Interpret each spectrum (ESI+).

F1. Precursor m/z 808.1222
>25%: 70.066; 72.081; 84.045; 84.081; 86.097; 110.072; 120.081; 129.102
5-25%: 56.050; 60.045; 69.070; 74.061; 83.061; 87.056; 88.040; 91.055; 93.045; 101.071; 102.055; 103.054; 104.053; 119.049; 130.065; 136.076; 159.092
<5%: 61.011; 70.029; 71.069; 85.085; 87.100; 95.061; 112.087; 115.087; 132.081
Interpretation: Fragments with one fitting formula: 159.092 C10H11N2+, 130.065 C9H8N+, 120.081 C8H10N+, 110.072 C5H8N3+, 103.054 C8H7+, 102.055 C4H8NO2+, 101.071 C4H9N2O+, 93.045 C5H5N2+, 91.055 C7H7+, 88.040 C3H6NO2+, 87.056 C3H7N2O+, 86.097 C5H12N+, 84.081 C5H10N+, 84.045 C4H6NO+, 83.061 C4H7N2+, 74.061 C3H8NO+, 72.081 C4H10N+, 70.066 C4H8N+, 69.070 C5H9+, 60.045 C2H6NO+, 56.050 C3H6N+. Commonly read as 120.081 (phenylalanine immonium), 110.072 (histidine immonium), 86.097 (leucine or isoleucine immonium), though other structures fit. RT = 2.5 min

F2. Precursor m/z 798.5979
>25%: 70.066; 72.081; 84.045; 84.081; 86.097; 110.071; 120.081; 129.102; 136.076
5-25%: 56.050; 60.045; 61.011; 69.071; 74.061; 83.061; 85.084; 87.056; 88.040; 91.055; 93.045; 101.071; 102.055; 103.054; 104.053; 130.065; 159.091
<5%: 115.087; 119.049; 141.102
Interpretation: Fragments with one fitting formula: 159.091 C10H11N2+, 130.065 C9H8N+, 120.081 C8H10N+, 110.071 C5H8N3+, 103.054 C8H7+, 102.055 C4H8NO2+, 101.071 C4H9N2O+, 93.045 C5H5N2+, 91.055 C7H7+, 88.040 C3H6NO2+, 87.056 C3H7N2O+, 86.097 C5H12N+, 84.081 C5H10N+, 84.045 C4H6NO+, 83.061 C4H7N2+, 74.061 C3H8NO+, 72.081 C4H10N+, 70.066 C4H8N+, 69.071 C5H9+, 60.045 C2H6NO+, 56.050 C3H6N+. Commonly read as 120.081 (phenylalanine immonium), 110.071 (histidine immonium), 86.097 (leucine or isoleucine immonium), though other structures fit. RT = 2.5 min

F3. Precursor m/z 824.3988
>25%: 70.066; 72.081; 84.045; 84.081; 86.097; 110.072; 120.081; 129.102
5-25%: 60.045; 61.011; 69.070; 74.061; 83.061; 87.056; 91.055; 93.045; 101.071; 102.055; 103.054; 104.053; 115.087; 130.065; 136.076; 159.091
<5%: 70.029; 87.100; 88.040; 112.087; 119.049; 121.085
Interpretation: Fragments with one fitting formula: 159.091 C10H11N2+, 130.065 C9H8N+, 120.081 C8H10N+, 115.087 C5H11N2O+, 110.072 C5H8N3+, 103.054 C8H7+, 102.055 C4H8NO2+, 101.071 C4H9N2O+, 93.045 C5H5N2+, 91.055 C7H7+, 87.056 C3H7N2O+, 86.097 C5H12N+, 84.081 C5H10N+, 84.045 C4H6NO+, 83.061 C4H7N2+, 74.061 C3H8NO+, 72.081 C4H10N+, 70.066 C4H8N+, 69.070 C5H9+, 60.045 C2H6NO+. Commonly read as 120.081 (phenylalanine immonium), 110.072 (histidine immonium), 86.097 (leucine or isoleucine immonium), though other structures fit. RT = 2.5 min

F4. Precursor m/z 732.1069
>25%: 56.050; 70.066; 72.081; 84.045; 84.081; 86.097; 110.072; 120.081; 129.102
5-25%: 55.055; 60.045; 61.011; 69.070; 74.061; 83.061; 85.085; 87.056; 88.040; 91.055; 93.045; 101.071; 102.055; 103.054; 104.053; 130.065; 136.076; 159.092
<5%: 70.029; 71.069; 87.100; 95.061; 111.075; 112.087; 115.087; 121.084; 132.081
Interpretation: Fragments with one fitting formula: 159.092 C10H11N2+, 130.065 C9H8N+, 120.081 C8H10N+, 110.072 C5H8N3+, 103.054 C8H7+, 102.055 C4H8NO2+, 101.071 C4H9N2O+, 93.045 C5H5N2+, 91.055 C7H7+, 88.040 C3H6NO2+, 87.056 C3H7N2O+, 86.097 C5H12N+, 84.081 C5H10N+, 84.045 C4H6NO+, 83.061 C4H7N2+, 74.061 C3H8NO+, 72.081 C4H10N+, 70.066 C4H8N+, 69.070 C5H9+, 60.045 C2H6NO+, 56.050 C3H6N+, 55.055 C4H7+. Commonly read as 120.081 (phenylalanine immonium), 110.072 (histidine immonium), 86.097 (leucine or isoleucine immonium), though other structures fit. RT = 2.5 min

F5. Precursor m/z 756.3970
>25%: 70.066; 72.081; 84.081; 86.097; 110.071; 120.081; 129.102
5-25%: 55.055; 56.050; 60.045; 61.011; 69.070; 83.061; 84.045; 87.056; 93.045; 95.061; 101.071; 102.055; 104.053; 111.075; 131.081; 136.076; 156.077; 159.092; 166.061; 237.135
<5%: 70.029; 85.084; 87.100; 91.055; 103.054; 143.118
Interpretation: Fragments with one fitting formula: 159.092 C10H11N2+, 156.077 C6H10N3O2+, 131.081 C5H11N2O2+, 120.081 C8H10N+, 110.071 C5H8N3+, 102.055 C4H8NO2+, 101.071 C4H9N2O+, 95.061 C5H7N2+, 93.045 C5H5N2+, 87.056 C3H7N2O+, 86.097 C5H12N+, 84.081 C5H10N+, 84.045 C4H6NO+, 83.061 C4H7N2+, 72.081 C4H10N+, 70.066 C4H8N+, 69.070 C5H9+, 60.045 C2H6NO+, 56.050 C3H6N+, 55.055 C4H7+. Commonly read as 120.081 (phenylalanine immonium), 110.071 (histidine immonium), 86.097 (leucine or isoleucine immonium), though other structures fit. RT = 2.5 min

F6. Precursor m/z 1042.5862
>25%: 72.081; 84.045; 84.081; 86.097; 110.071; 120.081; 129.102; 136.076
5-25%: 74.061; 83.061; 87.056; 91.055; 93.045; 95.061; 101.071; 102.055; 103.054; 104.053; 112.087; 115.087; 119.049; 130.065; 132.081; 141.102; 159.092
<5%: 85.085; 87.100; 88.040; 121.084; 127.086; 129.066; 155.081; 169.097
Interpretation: Fragments with one fitting formula: 159.092 C10H11N2+, 132.081 C9H10N+, 130.065 C9H8N+, 120.081 C8H10N+, 115.087 C5H11N2O+, 112.087 C5H10N3+, 110.071 C5H8N3+, 103.054 C8H7+, 102.055 C4H8NO2+, 101.071 C4H9N2O+, 95.061 C5H7N2+, 93.045 C5H5N2+, 91.055 C7H7+, 87.056 C3H7N2O+, 86.097 C5H12N+, 84.081 C5H10N+, 84.045 C4H6NO+, 83.061 C4H7N2+, 74.061 C3H8NO+, 72.081 C4H10N+. Commonly read as 120.081 (phenylalanine immonium), 110.071 (histidine immonium), 86.097 (leucine or isoleucine immonium), though other structures fit. RT = 2.5 min

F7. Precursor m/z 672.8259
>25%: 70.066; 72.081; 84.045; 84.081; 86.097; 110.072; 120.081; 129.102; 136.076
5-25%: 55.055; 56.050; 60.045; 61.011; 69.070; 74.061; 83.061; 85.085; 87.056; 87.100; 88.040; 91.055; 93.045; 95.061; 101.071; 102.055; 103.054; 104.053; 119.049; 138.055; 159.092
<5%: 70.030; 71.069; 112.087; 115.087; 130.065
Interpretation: Fragments with one fitting formula: 159.092 C10H11N2+, 120.081 C8H10N+, 110.072 C5H8N3+, 103.054 C8H7+, 102.055 C4H8NO2+, 101.071 C4H9N2O+, 95.061 C5H7N2+, 93.045 C5H5N2+, 91.055 C7H7+, 88.040 C3H6NO2+, 87.056 C3H7N2O+, 86.097 C5H12N+, 84.081 C5H10N+, 84.045 C4H6NO+, 83.061 C4H7N2+, 74.061 C3H8NO+, 72.081 C4H10N+, 70.066 C4H8N+, 69.070 C5H9+, 60.045 C2H6NO+, 56.050 C3H6N+, 55.055 C4H7+. Commonly read as 120.081 (phenylalanine immonium), 110.072 (histidine immonium), 86.097 (leucine or isoleucine immonium), though other structures fit. RT = 2.6 min

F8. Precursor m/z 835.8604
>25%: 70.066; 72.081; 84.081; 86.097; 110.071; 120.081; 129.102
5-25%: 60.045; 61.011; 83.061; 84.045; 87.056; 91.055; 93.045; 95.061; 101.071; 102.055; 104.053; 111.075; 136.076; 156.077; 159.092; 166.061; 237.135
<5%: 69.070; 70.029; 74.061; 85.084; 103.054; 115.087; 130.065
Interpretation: Fragments with one fitting formula: 159.092 C10H11N2+, 156.077 C6H10N3O2+, 120.081 C8H10N+, 110.071 C5H8N3+, 102.055 C4H8NO2+, 101.071 C4H9N2O+, 95.061 C5H7N2+, 93.045 C5H5N2+, 91.055 C7H7+, 87.056 C3H7N2O+, 86.097 C5H12N+, 84.081 C5H10N+, 84.045 C4H6NO+, 83.061 C4H7N2+, 72.081 C4H10N+, 70.066 C4H8N+, 60.045 C2H6NO+. Commonly read as 120.081 (phenylalanine immonium), 110.071 (histidine immonium), 86.097 (leucine or isoleucine immonium), though other structures fit. RT = 2.6 min

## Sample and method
Acquired on: Q Exactive Plus
Preparation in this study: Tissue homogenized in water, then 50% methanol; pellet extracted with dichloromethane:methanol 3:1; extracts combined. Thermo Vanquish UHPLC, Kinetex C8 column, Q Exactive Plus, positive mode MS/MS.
Run type: pooled QC
Method: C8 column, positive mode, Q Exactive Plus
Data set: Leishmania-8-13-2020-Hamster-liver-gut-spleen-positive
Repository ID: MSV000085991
